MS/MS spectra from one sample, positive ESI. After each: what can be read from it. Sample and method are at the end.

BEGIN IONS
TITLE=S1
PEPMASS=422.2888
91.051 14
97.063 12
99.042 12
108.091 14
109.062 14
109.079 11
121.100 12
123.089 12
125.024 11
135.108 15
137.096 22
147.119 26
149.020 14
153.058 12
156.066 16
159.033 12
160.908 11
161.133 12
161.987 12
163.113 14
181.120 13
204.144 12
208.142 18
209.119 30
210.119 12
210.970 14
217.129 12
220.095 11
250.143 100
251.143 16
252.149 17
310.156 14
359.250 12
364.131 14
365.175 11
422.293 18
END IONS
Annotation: Best ion formula, uncertain: C24H40NO5+. This scan alone may not settle the call. Some main peaks are unassigned, so the spectrum may be mixed. Elutes at 8.0 min.

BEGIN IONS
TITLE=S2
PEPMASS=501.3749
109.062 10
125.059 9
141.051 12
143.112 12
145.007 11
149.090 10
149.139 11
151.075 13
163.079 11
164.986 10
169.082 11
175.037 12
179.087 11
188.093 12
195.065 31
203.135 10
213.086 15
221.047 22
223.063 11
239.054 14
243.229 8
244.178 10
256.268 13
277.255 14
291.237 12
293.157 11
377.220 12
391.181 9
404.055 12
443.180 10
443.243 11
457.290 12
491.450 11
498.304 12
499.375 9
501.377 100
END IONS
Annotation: By mass alone: 149.139 C5H17N4O+, 149.090 C5H13N2O3+. Formula: undetermined. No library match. Elutes at 8.6 min.

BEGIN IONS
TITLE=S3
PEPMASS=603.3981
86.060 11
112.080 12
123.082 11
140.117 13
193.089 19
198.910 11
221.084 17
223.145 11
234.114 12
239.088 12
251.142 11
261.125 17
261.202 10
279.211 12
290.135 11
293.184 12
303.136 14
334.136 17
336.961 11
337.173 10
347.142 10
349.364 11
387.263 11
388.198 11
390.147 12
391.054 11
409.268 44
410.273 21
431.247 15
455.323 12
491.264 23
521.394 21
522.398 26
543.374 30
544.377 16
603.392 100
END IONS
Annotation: Precursor loses C2H4O2 to 543.374. By mass alone: 86.060 C4H8NO+. Formula: undetermined. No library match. Elutes at 8.8 min.

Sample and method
Organism or sample type: Staphylococcus aureus
Mass spectrometer: maXis
Study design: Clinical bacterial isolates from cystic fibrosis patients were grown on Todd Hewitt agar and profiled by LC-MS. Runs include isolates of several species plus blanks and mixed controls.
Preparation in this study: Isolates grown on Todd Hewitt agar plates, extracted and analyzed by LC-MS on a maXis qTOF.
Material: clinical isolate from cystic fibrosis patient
Medium: Todd Hewitt agar
Title: CF Strains Todd Hewitt Agar
